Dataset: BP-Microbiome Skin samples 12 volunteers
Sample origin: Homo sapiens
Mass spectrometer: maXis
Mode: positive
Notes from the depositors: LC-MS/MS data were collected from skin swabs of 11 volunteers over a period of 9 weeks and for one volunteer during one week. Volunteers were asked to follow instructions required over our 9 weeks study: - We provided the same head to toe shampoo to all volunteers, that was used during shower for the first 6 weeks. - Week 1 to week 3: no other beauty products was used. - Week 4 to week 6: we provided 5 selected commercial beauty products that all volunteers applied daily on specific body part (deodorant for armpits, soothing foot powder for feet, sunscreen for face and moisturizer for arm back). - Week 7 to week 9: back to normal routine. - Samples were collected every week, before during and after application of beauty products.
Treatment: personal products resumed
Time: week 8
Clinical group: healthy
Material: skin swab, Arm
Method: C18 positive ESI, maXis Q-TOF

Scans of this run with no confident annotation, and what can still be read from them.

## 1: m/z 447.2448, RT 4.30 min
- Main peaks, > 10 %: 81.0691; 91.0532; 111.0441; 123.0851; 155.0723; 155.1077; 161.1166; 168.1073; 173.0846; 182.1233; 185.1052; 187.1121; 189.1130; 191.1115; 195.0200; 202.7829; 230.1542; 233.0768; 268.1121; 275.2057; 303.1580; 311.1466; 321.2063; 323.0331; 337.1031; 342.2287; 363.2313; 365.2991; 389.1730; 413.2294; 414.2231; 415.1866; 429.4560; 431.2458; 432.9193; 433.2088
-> Small ions: 155.1077 C9H15O2+.

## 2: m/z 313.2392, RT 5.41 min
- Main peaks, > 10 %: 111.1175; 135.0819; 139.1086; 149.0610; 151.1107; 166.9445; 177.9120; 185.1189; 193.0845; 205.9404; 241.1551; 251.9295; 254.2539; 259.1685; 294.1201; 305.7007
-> Best ion formula, uncertain: C18H33O4+. Another ion of the same compound would help confirm this. Much of the strong signal is not assigned to this ion.

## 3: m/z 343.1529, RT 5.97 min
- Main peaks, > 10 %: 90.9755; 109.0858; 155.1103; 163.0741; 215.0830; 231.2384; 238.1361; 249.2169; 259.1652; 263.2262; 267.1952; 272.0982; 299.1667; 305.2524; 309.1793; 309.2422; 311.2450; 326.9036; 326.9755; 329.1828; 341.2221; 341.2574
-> Ion formula C20H23O5+; adduct and structure open. A better scan would help confirm this. Much of the strong signal is not assigned to this ion.

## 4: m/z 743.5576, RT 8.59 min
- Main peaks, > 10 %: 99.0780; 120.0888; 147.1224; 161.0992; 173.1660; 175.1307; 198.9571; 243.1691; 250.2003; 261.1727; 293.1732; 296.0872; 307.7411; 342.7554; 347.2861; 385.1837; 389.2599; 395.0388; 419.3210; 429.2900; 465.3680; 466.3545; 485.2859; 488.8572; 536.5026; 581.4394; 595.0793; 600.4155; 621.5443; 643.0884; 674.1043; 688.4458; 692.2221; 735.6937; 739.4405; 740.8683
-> Small ions: 173.1660 C9H21N2O+, 147.1224 C5H15N4O+.
